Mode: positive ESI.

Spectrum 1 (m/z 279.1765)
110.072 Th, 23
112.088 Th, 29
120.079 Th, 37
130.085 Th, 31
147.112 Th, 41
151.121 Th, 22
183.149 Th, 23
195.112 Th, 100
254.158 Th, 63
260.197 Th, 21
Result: Small ions: 147.112 C6H15N2O2+. Observed at 179 s.

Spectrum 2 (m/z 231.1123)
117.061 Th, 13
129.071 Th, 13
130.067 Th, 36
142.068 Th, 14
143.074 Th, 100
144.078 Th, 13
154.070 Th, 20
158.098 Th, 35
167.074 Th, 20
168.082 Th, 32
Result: Composition C13H15N2O2+; not identified further. A better scan would help confirm this. Observed at 180 s.

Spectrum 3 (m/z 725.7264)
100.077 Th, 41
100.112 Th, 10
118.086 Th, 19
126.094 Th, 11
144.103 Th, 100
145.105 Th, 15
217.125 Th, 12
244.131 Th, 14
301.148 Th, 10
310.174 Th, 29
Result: Small ions: 118.086 C5H12NO2+, 100.112 C6H14N+. Observed at 180 s.

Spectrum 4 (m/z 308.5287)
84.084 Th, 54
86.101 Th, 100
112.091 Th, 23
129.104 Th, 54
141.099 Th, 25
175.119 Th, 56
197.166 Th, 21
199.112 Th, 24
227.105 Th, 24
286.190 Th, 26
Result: Unknown. Observed at 183 s.

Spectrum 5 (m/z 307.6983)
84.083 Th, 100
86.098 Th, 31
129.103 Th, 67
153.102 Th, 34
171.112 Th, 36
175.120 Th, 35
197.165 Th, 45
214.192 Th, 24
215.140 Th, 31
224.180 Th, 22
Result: No annotation. Observed at 185 s.

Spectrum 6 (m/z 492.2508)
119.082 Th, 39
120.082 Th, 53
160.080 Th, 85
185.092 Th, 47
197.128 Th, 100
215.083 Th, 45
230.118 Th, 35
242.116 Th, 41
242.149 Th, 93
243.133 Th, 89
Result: No annotation. Observed at 185 s.

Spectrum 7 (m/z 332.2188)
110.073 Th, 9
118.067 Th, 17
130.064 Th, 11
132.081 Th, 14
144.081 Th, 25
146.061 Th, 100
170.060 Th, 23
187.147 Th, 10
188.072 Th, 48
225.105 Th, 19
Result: Tentative composition C15H30N3O5+. The call may need more than this one scan. Observed at 187 s.

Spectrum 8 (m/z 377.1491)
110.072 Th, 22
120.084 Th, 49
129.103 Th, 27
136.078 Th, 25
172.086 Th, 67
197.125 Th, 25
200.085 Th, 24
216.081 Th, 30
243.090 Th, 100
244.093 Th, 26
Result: Small ions: 129.103 C6H13N2O+. Observed at 192 s.

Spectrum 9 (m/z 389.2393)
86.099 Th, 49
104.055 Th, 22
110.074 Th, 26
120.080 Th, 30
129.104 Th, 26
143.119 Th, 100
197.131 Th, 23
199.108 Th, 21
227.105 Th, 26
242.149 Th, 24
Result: Tentative composition C17H33N4O6+. Observed at 196 s.

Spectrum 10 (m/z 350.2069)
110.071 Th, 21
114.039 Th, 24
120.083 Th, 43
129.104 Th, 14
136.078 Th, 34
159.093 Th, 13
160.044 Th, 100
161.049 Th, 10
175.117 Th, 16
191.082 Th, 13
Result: Composition C18H28N3O4+; not identified further. A better scan would help confirm this. Some main peaks are unassigned, so the spectrum may be mixed. Observed at 197 s.

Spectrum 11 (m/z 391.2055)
86.098 Th, 46
104.052 Th, 31
110.072 Th, 33
120.084 Th, 43
127.087 Th, 100 [C6H11N2O+]
136.077 Th, 47
143.119 Th, 64 [C7H15N2O+]
175.090 Th, 79
203.084 Th, 39 [C16H11+]
229.156 Th, 40 [C11H21N2O3+]
Result: Tentative composition C17H31N2O8+. A better scan would help confirm this. Observed at 198 s.

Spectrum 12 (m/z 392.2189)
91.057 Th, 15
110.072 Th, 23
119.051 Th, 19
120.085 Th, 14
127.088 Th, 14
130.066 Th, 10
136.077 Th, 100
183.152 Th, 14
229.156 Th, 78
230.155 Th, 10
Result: Composition C20H30N3O5+; not identified further. Observed at 199 s.

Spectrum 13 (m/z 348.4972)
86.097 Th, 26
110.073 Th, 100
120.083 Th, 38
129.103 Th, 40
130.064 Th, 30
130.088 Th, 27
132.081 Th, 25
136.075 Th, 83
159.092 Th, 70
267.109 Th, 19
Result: Small ions: 132.081 C9H10N+, 86.097 C5H12N+. Observed at 199 s.

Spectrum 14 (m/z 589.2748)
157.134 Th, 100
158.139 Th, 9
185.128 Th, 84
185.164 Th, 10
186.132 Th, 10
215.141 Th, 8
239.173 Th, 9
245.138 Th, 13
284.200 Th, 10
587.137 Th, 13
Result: Small ions: 157.134 C8H17N2O+. Formula candidates: C32H38FN6O2S+ (91% of fragment height). Observed at 200 s.

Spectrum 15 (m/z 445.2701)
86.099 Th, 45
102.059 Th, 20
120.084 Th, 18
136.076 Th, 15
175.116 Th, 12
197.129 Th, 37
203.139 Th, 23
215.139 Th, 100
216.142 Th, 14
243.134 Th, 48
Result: Small ions: 136.076 C8H10NO+. Observed at 201 s.

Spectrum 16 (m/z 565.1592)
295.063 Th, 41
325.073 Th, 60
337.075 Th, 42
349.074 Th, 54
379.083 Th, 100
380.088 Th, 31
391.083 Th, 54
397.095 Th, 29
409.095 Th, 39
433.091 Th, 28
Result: Composition C26H29O14+; not identified further. Observed at 201 s.

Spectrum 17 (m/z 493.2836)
119.048 Th, 12 [C8H7O+]
155.118 Th, 29 [C8H15N2O+]
229.201 Th, 25 [C11H25N4O+]
251.070 Th, 34 [C16H11O3+]
265.085 Th, 100 [C17H13O3+]
266.089 Th, 21
322.141 Th, 8
419.195 Th, 7 [C25H27N2O4+ loss of C3H10N2]
464.252 Th, 11 [C27H34N3O4+ loss of CH3N]
493.278 Th, 62 [C28H37N4O4+ (precursor)]
Result: Tentatively O=C1C2c3cc(ccc3OC2c2ccc(O)cc2)C2CC(O)=NCCCN1CCCCNCCCN2 or a related isomer (C28H36N4O4, [M+H]+). Observed at 203 s.
Ranked candidates for C28H36N4O4 [M+H]+: O=C1C2c3cc(ccc3OC2c2ccc(O)cc2)C2CC(O)=NCCCN1CCCCNCCCN2, p=35%; O=C1CC2NCCCNCCCCN(CCCN1)C(=O)C=Cc1ccc(O)c(c1)Oc1ccc2cc1, p=12%; O=C1CC2NCCCNCCCCN(CCCN1)C(=O)C1c3c(cccc32)OC1c1ccc(O)cc1, p=11%; O=C1CC2NCCCCNCCCN(CCCN1)C(=O)C1c3cc2ccc3OC1c1ccc(O)cc1, p=6%; other, p=36%

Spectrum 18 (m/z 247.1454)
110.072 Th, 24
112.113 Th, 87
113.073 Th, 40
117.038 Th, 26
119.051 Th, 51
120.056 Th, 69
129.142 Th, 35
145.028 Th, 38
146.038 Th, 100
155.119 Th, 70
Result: No confident match or formula. Observed at 203 s.

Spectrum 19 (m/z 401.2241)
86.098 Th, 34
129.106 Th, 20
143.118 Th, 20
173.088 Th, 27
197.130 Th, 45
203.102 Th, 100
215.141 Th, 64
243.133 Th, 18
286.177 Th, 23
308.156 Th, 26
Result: Small ions: 143.118 C7H15N2O+. Observed at 203 s.

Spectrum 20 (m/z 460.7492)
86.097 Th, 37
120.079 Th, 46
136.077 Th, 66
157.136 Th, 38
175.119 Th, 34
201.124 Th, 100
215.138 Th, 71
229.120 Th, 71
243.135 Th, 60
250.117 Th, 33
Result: Small ions: 86.097 C5H12N+. Observed at 204 s.

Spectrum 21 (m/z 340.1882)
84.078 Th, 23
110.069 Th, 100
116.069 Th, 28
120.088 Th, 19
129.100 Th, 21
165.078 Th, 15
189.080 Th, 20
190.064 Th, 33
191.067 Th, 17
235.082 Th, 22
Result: Tentative composition C16H26N3O5+. A better scan would help confirm this. Observed at 206 s.

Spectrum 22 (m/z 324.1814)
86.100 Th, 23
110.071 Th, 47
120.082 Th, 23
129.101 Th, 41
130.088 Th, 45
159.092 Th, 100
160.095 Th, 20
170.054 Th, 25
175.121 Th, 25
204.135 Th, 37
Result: Small ions: 120.082 C8H10N+. Observed at 206 s.

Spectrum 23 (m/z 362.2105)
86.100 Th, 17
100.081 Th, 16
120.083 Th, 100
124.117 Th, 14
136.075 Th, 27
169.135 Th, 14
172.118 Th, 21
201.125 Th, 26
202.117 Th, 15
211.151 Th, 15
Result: Small ions: 172.118 C6H14N5O+. Observed at 206 s.

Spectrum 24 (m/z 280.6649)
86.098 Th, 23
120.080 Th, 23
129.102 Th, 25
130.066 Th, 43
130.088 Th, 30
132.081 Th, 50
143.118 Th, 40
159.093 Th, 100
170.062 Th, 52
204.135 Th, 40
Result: No annotation. Observed at 206 s.

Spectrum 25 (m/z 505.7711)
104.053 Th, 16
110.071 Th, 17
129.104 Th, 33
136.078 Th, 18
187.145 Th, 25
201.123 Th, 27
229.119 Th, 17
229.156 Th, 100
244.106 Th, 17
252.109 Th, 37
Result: Unassigned. Observed at 208 s.

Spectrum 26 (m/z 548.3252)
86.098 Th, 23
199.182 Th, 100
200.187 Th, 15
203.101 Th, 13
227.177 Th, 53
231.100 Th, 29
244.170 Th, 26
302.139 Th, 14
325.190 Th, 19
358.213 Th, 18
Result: Tentative composition C27H50NO8S+. The call may need more than this one scan. Some main peaks are unassigned, so the spectrum may be mixed. Observed at 208 s.

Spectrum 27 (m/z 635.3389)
116.074 Th, 39
120.085 Th, 34
136.078 Th, 56
199.145 Th, 63 [C10H19N2O2+]
215.139 Th, 78 [C10H19N2O3+]
227.140 Th, 99 [C11H19N2O3+]
243.133 Th, 100
249.163 Th, 34 [C19H21+]
263.141 Th, 100
406.198 Th, 43 [C20H28N3O6+]
Result: Tentative composition C30H47N6O9+. The call may need more than this one scan. Observed at 213 s.

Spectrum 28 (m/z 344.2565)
84.084 Th, 8
86.096 Th, 100 [C5H12N+]
91.058 Th, 7
103.057 Th, 14
110.073 Th, 28
120.084 Th, 20
129.100 Th, 22
130.052 Th, 9
155.113 Th, 7
199.174 Th, 15
Result: Tentative composition C22H34NO2+. Observed at 215 s.

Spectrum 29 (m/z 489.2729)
120.082 Th, 65
130.085 Th, 26
136.078 Th, 81
147.114 Th, 41 [C6H15N2O2+]
155.117 Th, 30 [C8H15N2O+]
171.153 Th, 33
183.147 Th, 51 [C10H19N2O+]
199.145 Th, 100 [C10H19N2O2+]
201.121 Th, 43
211.148 Th, 28 [C16H19+]
Result: Tentative composition C25H37N4O6+. A better scan would help confirm this. Observed at 218 s.

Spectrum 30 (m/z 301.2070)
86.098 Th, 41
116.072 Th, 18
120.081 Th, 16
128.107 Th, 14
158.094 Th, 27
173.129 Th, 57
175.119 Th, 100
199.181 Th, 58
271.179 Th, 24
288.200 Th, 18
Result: Not annotated. Observed at 219 s.

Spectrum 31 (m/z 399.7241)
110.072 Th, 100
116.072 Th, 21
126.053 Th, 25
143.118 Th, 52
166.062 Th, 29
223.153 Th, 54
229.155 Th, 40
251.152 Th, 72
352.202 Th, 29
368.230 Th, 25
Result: Unassigned. Observed at 221 s.

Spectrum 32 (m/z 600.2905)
129.104 Th, 32
147.075 Th, 32 [C5H11N2O3+]
157.097 Th, 33 [C7H13N2O2+]
177.051 Th, 26 [C5H9N2O5+]
229.156 Th, 100 [C14H19N3+•]
249.159 Th, 31 [C14H21N2O2+]
277.155 Th, 31 [C15H21N2O3+]
372.189 Th, 29 [C20H26N3O4+]
546.256 Th, 34 [C31H36N3O6+ loss of 3 H2O]
600.286 Th, 64 [C31H42N3O9+ (precursor)]
Result: Ion C31H42N3O9+, likely [M+H]+ of C31H41N3O9; structure open. A better scan would help confirm this. Observed at 222 s.
Ranked candidates for C31H41N3O9 [M+H]+: O=C(C=Cc1ccc(O)cc1)NCCCN(CCCCNCC(=O)C(O)C(O)C(O)CO)C(=O)C=Cc1ccc(O)cc1 (in silico), p=12%; other, p=88%

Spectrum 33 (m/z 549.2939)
100.078 Th, 13
116.072 Th, 25
120.082 Th, 20
146.082 Th, 100 [C9H10N2+•]
147.085 Th, 8
259.165 Th, 67 [C12H23N2O4+]
260.168 Th, 15
263.139 Th, 34 [C14H19N2O3+]
287.161 Th, 32 [C13H23N2O5+]
288.162 Th, 7
Result: Tentative composition C27H41N4O8+. Observed at 222 s.

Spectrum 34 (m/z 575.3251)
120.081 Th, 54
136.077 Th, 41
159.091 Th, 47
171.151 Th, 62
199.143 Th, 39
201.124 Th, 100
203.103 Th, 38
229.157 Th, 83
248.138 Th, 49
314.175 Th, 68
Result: Small ions: 159.091 C10H11N2+, 120.081 C8H10N+. Observed at 223 s.

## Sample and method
Organism: Mus musculus
MS platform: maXis
Sample metadata: background: antibiotic treated (ampicillin, vancomycin, neomycin, metronidazole); extract: methanol-water (7:3); health: healthy; treatment: gavage of Taurocholic acid; method: C18 reverse phase, ESI positive, maXis Impact HD; material: caecum
Data set: Antibiotic Mice All Tissue
